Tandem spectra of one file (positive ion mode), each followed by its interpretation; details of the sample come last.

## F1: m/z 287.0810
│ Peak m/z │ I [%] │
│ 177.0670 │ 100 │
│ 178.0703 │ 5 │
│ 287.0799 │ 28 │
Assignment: Likely CCC1(COP(C)(=O)OC)COP(C)(=O)OC1 (C9H20O6P2, [M+H]+). Confidence 0.77. Retention 190 s.
Assigned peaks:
177.0670: C7H14O3P+ (piece *CC1(CC)COP(C)(=O)OC1)
287.0799: C9H21O6P2+ (precursor)
Candidates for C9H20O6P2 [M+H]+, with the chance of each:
CCC1(COP(C)(=O)OC)COP(C)(=O)OC1 (77%)
not listed (23%)

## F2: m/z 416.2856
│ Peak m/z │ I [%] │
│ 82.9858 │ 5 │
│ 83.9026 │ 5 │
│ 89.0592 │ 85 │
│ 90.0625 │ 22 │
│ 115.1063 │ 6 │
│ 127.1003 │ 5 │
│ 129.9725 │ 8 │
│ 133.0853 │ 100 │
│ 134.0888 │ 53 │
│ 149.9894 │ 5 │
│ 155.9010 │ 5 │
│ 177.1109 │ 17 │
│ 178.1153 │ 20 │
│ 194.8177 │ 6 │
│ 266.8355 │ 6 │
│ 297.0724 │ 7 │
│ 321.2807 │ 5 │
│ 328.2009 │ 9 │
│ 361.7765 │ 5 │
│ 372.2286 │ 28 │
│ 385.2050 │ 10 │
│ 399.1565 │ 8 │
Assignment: Likely formula C18H38O9 ([M+NH4]+, ion C18H42NO9+). Confidence 0.76. Retention 194 s.
Assigned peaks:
89.0592: C4H9O2+
133.0853: C6H13O3+
177.1109: C8H17O4+
Candidates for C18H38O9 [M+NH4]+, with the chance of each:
3,6,9,12,15,18,21,24-octaoxahexacosan-1-ol, CCOCCOCCOCCOCCOCCOCCOCCOCCO (48%)
OCCOCCOCCOCCCCOCCOCCOCCOCCO (6%)
not listed (46%)

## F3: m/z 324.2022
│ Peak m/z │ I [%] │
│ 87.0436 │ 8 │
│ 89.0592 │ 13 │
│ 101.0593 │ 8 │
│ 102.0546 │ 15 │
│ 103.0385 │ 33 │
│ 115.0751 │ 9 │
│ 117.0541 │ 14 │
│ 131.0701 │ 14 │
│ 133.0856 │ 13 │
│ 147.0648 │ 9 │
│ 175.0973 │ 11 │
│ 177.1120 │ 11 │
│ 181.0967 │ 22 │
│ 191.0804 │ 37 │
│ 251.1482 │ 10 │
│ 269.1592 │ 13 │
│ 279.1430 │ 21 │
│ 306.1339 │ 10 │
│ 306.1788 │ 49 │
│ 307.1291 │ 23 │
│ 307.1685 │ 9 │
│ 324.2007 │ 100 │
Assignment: Best ion formula, uncertain: C14H30NO7+. This ion alone may not settle the call. Confidence 0.53. Retention 195 s.
Assigned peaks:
87.0436: C4H7O2+
89.0592: C4H9O2+
101.0593: C5H9O2+
102.0546: C4H8NO2+
103.0385: C4H7O3+
115.0751: C6H11O2+
117.0541: C5H9O3+
131.0701: C6H11O3+
133.0856: C6H13O3+
147.0648: C6H11O4+
177.1120: C8H17O4+
251.1482: C11H23O6+ (loss of C3H7NO)
269.1592: C11H25O7+ (loss of C3H5N)
279.1430: C12H23O7+ (loss of C2H7N)
324.2007: C14H30NO7+ (precursor)

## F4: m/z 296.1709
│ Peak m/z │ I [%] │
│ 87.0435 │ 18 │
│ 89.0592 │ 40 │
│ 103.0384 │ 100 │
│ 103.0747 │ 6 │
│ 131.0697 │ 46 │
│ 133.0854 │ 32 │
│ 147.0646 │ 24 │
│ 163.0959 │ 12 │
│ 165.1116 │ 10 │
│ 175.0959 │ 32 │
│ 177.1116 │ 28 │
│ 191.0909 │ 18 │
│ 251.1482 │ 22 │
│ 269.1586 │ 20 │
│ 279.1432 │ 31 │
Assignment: Tentatively 1,4,7,10,13,16-hexaoxacyclooctadecan-2-one, O=C1COCCOCCOCCOCCOCCO1 (C12H22O7, [M+NH4]+). Confidence 0.65. Retention 196 s.
Assigned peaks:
87.0435: C4H7O2+
89.0592: C4H9O2+
103.0384: C4H7O3+
103.0747: C5H11O2+
131.0697: C6H11O3+
133.0854: C6H13O3+
147.0646: C6H11O4+
163.0959: C7H15O4+
165.1116: C7H17O4+
175.0959: C8H15O4+
177.1116: C8H17O4+
191.0909: C8H15O5+
251.1482: C11H23O6+ (loss of CH3NO)
269.1586: C11H25O7+ (loss of HCN)
279.1432: C12H23O7+ (loss of NH3)
Candidates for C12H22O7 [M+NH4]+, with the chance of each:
1,4,7,10,13,16-hexaoxacyclooctadecan-2-one, O=C1COCCOCCOCCOCCOCCO1 (65%)
not listed (35%)

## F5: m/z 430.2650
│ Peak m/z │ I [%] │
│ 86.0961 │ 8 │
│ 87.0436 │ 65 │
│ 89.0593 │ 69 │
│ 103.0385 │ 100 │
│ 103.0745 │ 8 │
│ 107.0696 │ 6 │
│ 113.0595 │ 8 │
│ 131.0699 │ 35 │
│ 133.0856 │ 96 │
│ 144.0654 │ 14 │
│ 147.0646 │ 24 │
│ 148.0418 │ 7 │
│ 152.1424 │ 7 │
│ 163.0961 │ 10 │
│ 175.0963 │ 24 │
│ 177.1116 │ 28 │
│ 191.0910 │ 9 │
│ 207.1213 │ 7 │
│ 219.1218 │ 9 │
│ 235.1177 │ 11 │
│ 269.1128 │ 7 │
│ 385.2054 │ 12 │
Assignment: Tentatively CCOC(=O)COCCOCCOCCOCCOCCOCCOCCO (C18H36O10, [M+NH4]+). Likely class: Carboxylic acids and derivatives. Confidence 0.67. Retention 198 s.
Assigned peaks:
87.0436: C4H7O2+
89.0593: C4H9O2+
103.0385: C4H7O3+
103.0745: C5H11O2+
107.0696: C4H11O3+
113.0595: C6H9O2+
131.0699: C6H11O3+
133.0856: C6H13O3+
147.0646: C6H11O4+
152.1424: C10H18N+
163.0961: C7H15O4+
175.0963: C8H15O4+
177.1116: C8H17O4+
191.0910: C8H15O5+
207.1213: C9H19O5+
219.1218: C10H19O5+
385.2054: C16H33O10+ (loss of C2H7N)
Candidates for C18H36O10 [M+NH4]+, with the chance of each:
CCOC(=O)COCCOCCOCCOCCOCCOCCOCCO (67%)
COC(=O)CCOCCOCCOCCOCCOCCOCCOCCO (5%)
not listed (28%)

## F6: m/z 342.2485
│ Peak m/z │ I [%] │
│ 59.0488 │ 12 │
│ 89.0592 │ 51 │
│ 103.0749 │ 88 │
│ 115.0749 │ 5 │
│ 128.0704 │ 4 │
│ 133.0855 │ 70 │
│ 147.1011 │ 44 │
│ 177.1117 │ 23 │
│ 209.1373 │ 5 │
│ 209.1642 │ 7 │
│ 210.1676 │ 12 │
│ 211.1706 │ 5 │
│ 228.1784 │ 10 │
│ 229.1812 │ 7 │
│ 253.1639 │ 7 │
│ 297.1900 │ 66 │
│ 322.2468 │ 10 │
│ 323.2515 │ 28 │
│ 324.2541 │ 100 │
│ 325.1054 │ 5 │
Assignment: Likely formula C15H32O7 ([M+NH4]+, ion C15H36NO7+). Confidence 0.80. Retention 200 s.
Assigned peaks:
59.0488: C3H7O+
89.0592: C4H9O2+
103.0749: C5H11O2+
115.0749: C6H11O2+
133.0855: C6H13O3+
147.1011: C7H15O3+
177.1117: C8H17O4+
209.1373: C9H21O5+
253.1639: C11H25O6+ (loss of C4H11NO)
297.1900: C13H29O7+ (loss of C2H7N)

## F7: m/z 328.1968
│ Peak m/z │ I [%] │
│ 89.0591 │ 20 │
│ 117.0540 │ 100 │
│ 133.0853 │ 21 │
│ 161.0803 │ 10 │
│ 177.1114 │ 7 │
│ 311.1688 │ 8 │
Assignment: Likely COC(=O)COCCOCCOCCOCCOCCO (C13H26O8, [M+NH4]+). Confidence 0.73. Retention 202 s.
Assigned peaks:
89.0591: C4H9O2+ (piece *CCOCCO)
117.0540: C5H9O3+
133.0853: C6H13O3+ (piece *CCOCCOCCO)
161.0803: C7H13O4+
177.1114: C8H17O4+ (piece *CCOCCOCCOCCO)
311.1688: C13H27O8+ (loss of NH3)
Candidates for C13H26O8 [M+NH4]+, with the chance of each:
COC(=O)COCCOCCOCCOCCOCCO (73%)
not listed (27%)

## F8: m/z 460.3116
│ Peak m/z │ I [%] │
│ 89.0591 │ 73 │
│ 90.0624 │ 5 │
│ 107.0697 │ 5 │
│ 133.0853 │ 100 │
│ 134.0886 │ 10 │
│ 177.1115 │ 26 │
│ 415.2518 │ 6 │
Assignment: Tentatively PEG-10EO, CCOCCOCCOCCOCCOCCOCCOCCOCCOCCO (C20H42O10, [M+NH4]+). Likely class: Organooxygen compounds. Confidence 0.55. Retention 207 s.
Assigned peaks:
89.0591: C4H9O2+
107.0697: C4H11O3+
133.0853: C6H13O3+
177.1115: C8H17O4+
415.2518: C18H39O10+ (loss of C2H7N)
Candidates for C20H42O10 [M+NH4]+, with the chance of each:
PEG-10EO, CCOCCOCCOCCOCCOCCOCCOCCOCCOCCO (55%)
not listed (45%)

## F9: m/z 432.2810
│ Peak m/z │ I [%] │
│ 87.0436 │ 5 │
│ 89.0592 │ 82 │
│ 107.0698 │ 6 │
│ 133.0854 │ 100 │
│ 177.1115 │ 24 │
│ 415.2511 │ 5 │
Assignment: Likely Nonaethylene glycol, OCCOCCOCCOCCOCCOCCOCCOCCOCCO (C18H38O10, [M+NH4]+). Likely class: Organooxygen compounds. Confidence 0.88. Retention 208 s.
Assigned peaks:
87.0436: C4H7O2+
89.0592: C4H9O2+ (piece *CCOCCO)
107.0698: C4H11O3+ (piece *OCCOCCO)
133.0854: C6H13O3+ (piece *CCOCCOCCO)
177.1115: C8H17O4+ (piece *CCOCCOCCOCCO)
415.2511: C18H39O10+ (loss of NH3)
Candidates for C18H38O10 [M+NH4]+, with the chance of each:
Nonaethylene glycol, OCCOCCOCCOCCOCCOCCOCCOCCOCCO (88%)
not listed (12%)

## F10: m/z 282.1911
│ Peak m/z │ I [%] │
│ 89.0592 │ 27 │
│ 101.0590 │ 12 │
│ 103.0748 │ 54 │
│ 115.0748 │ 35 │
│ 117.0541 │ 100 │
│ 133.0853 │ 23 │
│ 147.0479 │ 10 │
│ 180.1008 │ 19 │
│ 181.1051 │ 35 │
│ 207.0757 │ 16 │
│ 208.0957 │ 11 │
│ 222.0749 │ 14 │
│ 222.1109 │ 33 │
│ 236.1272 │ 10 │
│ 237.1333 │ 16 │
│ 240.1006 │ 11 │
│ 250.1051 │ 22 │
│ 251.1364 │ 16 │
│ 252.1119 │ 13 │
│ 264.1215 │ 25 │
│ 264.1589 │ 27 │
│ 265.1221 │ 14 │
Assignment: Likely formula C12H24O6 ([M+NH4]+, ion C12H28NO6+). Confidence 0.87. Retention 211 s.
Assigned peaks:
89.0592: C4H9O2+
101.0590: C5H9O2+
103.0748: C5H11O2+
115.0748: C6H11O2+
117.0541: C5H9O3+
133.0853: C6H13O3+
180.1008: C10H14NO2+
237.1333: C10H21O6+ (loss of C2H7N)
Candidates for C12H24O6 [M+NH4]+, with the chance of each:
ethyl 3-[2-[2-(2-methoxyethoxy)ethoxy]ethoxy]propanoate, CCOC(=O)CCOCCOCCOCCOC (30%)
18-Crown-6, C1COCCOCCOCCOCCOCCO1 (5%)
not listed (65%)

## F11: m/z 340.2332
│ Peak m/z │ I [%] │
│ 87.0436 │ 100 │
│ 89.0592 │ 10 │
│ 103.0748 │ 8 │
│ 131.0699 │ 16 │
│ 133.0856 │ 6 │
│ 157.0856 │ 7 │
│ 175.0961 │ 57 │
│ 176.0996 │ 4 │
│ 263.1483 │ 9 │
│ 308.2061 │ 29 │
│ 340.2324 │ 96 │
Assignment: Best ion formula, uncertain: C15H34NO7+. A better scan would help confirm this. Confidence 0.75. Retention 216 s.
Assigned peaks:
87.0436: C4H7O2+
89.0592: C4H9O2+
103.0748: C5H11O2+
131.0699: C6H11O3+
133.0856: C6H13O3+
157.0856: C8H13O3+
175.0961: C8H15O4+
263.1483: C12H23O6+ (loss of C3H11NO)
308.2061: C14H30NO6+ (loss of CH4O)
340.2324: C15H34NO7+ (precursor)

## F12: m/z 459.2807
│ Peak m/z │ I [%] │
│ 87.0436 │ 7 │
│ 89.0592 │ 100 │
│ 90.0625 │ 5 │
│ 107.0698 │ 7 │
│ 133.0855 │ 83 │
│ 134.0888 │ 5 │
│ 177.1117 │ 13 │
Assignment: Tentatively decaethylene glycol, OCCOCCOCCOCCOCCOCCOCCOCCOCCOCCO (C20H42O11, [M+H]+). Likely class: Organooxygen compounds. Confidence 0.70. Retention 220 s.
Assigned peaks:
87.0436: C4H7O2+
89.0592: C4H9O2+
107.0698: C4H11O3+
133.0855: C6H13O3+
177.1117: C8H17O4+
Candidates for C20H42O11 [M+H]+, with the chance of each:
decaethylene glycol, OCCOCCOCCOCCOCCOCCOCCOCCOCCOCCO (70%)
not listed (30%)

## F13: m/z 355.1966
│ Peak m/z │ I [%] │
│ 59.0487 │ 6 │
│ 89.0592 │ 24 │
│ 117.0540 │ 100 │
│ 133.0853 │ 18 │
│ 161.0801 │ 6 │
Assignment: Tentatively COC(=O)COCCOCCOCCOCCOCCOCCO (C15H30O9, [M+H]+). Confidence 0.62. Retention 220 s.
Assigned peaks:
59.0487: C3H7O+
89.0592: C4H9O2+
117.0540: C5H9O3+
133.0853: C6H13O3+
161.0801: C7H13O4+
Candidates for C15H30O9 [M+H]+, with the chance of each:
COC(=O)COCCOCCOCCOCCOCCOCCO (62%)
not listed (38%)

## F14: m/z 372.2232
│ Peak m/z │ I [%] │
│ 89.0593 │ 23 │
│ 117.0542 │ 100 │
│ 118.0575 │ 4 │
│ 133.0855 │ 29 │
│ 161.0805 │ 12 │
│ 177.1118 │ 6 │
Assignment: Likely COC(=O)COCCOCCOCCOCCOCCOCCO (C15H30O9, [M+NH4]+). Confidence 0.73. Retention 221 s.
Assigned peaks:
89.0593: C4H9O2+ (piece *CCOCCO)
117.0542: C5H9O3+
133.0855: C6H13O3+ (piece *CCOCCOCCO)
161.0805: C7H13O4+
177.1118: C8H17O4+ (piece *CCOCCOCCOCCO)
Candidates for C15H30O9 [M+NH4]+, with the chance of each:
COC(=O)COCCOCCOCCOCCOCCOCCO (73%)
O=C(O)CCOCCOCCOCCOCCOCCOCCO (5%)
not listed (22%)

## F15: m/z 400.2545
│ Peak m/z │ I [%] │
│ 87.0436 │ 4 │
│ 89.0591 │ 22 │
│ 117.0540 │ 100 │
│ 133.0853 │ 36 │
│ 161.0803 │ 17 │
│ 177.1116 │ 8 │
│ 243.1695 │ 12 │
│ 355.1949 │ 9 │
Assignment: Likely formula C17H34O9 ([M+NH4]+, ion C17H38NO9+). Likely class: Carboxylic acids and derivatives. Confidence 0.86. Retention 222 s.
Assigned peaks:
87.0436: C4H7O2+
89.0591: C4H9O2+
117.0540: C5H9O3+
133.0853: C6H13O3+
161.0803: C7H13O4+
177.1116: C8H17O4+
355.1949: C15H31O9+ (loss of C2H7N)
Candidates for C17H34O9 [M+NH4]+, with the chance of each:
CCOCCOCCOCCOCCOCCOCCOCC(=O)OC (50%)
CCOC(=O)CCOCCOCCOCCOCCOCCOCCO (14%)
not listed (36%)

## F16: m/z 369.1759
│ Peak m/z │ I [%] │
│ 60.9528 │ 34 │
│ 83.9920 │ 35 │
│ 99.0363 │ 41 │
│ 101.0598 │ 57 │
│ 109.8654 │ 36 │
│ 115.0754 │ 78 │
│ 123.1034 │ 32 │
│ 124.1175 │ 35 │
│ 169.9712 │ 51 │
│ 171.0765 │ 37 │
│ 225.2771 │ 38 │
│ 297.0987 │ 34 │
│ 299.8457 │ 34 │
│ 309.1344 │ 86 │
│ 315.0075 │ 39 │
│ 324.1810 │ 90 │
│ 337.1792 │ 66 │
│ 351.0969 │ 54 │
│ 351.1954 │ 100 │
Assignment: Best ion formula, uncertain: C15H29O10+. A better scan would help confirm this. Retention 225 s.

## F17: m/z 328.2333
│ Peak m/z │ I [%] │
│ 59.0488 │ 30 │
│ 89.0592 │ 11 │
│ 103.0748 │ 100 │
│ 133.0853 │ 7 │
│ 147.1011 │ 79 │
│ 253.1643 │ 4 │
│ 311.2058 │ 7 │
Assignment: [M+NH4]+ of C14H30O7; a weak lead is COCCOCCOCCOCCOCCOCCOC or something close to it. Likely class: Organooxygen compounds. Confidence 0.51. Retention 227 s.
Assigned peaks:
59.0488: C3H7O+
89.0592: C4H9O2+
103.0748: C5H11O2+
133.0853: C6H13O3+
147.1011: C7H15O3+
253.1643: C11H25O6+ (loss of C3H9NO)
311.2058: C14H31O7+ (loss of NH3)
Candidates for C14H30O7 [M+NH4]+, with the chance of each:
COCCOCCOCCOCCOCCOCCOC (32%)
COCCOCCOCCOCCCOCCOCCO (6%)
OCCOCCOCCCOCCCOCCOCCO (5%)
not listed (57%)

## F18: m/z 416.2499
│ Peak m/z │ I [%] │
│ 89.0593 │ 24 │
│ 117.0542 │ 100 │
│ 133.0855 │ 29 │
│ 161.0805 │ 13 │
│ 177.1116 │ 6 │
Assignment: Likely COC(=O)COCCOCCOCCOCCOCCOCCOCCO (C17H34O10, [M+NH4]+). Likely class: Carboxylic acids and derivatives. Confidence 0.70. Retention 233 s.
Assigned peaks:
89.0593: C4H9O2+ (piece *CCOCCO)
117.0542: C5H9O3+
133.0855: C6H13O3+ (piece *CCOCCOCCO)
161.0805: C7H13O4+
177.1116: C8H17O4+ (piece *CCOCCOCCOCCO)
Candidates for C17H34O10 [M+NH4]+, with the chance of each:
COC(=O)COCCOCCOCCOCCOCCOCCOCCO (70%)
O=C(O)CCOCCOCCOCCOCCOCCOCCOCCO (4%)
not listed (26%)

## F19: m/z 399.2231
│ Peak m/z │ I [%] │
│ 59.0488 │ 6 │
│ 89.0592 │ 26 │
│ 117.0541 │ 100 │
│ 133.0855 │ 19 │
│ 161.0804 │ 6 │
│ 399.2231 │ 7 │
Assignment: Tentatively COC(=O)COCCOCCOCCOCCOCCOCCOCCO (C17H34O10, [M+H]+). Confidence 0.60. Retention 235 s.
Assigned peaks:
59.0488: C3H7O+
89.0592: C4H9O2+
117.0541: C5H9O3+
133.0855: C6H13O3+
161.0804: C7H13O4+
399.2231: C17H35O10+ (precursor)
Candidates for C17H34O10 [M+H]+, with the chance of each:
COC(=O)COCCOCCOCCOCCOCCOCCOCCO (60%)
O=C(O)CCOCCOCCOCCOCCOCCOCCOCCO (5%)
not listed (35%)

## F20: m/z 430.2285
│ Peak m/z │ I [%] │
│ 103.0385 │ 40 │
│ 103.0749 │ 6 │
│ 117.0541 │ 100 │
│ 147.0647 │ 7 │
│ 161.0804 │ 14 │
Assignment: Likely COC(=O)COCCOCCOCCOCCOCCOCCOCC(=O)O (C17H32O11, [M+NH4]+). Likely class: Carboxylic acids and derivatives. Confidence 0.74. Retention 239 s.
Assigned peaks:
103.0385: C4H7O3+
103.0749: C5H11O2+
117.0541: C5H9O3+ (piece *CCOCC(=O)OC)
147.0647: C6H11O4+
161.0804: C7H13O4+ (piece *CCOCCOCC(=O)OC)
Candidates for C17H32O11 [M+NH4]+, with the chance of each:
COC(=O)COCCOCCOCCOCCOCCOCCOCC(=O)O (74%)
not listed (26%)

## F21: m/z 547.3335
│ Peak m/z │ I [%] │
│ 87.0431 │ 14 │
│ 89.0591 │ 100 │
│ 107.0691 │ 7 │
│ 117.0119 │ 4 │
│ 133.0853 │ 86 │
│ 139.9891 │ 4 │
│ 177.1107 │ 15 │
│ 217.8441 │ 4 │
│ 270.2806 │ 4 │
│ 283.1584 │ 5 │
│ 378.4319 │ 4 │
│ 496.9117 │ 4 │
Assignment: Likely dodecaethylene glycol, OCCOCCOCCOCCOCCOCCOCCOCCOCCOCCOCCOCCO (C24H50O13, [M+H]+). Likely class: Organooxygen compounds. Confidence 0.81. Retention 241 s.
Assigned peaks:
87.0431: C4H7O2+
89.0591: C4H9O2+ (piece *CCOCCO)
107.0691: C4H11O3+ (piece *OCCOCCO)
133.0853: C6H13O3+ (piece *CCOCCOCCO)
177.1107: C8H17O4+ (piece *CCOCCOCCOCCO)
Candidates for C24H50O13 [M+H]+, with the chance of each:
dodecaethylene glycol, OCCOCCOCCOCCOCCOCCOCCOCCOCCOCCOCCOCCO (81%)
not listed (19%)

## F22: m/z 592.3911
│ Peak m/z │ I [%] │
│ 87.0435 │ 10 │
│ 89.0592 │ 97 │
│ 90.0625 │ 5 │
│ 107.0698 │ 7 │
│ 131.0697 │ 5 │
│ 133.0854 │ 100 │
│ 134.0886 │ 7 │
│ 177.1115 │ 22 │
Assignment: Likely formula C26H54O13 ([M+NH4]+, ion C26H58NO13+). Confidence 0.77. Retention 241 s.
Assigned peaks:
87.0435: C4H7O2+
89.0592: C4H9O2+
107.0698: C4H11O3+
131.0697: C6H11O3+
133.0854: C6H13O3+
177.1115: C8H17O4+
Candidates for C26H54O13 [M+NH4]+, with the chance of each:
CCOCCOCCOCCOCCOCCOCCOCCOCCOCCOCCOCCOCCO (43%)
OCCOCCOCCOCCOCCOCCCCOCCOCCOCCOCCOCCOCCO (5%)
not listed (52%)

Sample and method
Source given for the study: environmental samples
Instrument: LTQ Orbitrap Elite
Site: Tijuana River
Setting: river water (Tijuana River)
Extract: PPL solid-phase extraction
Material: seawater or river water
Latitude and longitude as deposited: 32.55 N, 117.08 W
Method: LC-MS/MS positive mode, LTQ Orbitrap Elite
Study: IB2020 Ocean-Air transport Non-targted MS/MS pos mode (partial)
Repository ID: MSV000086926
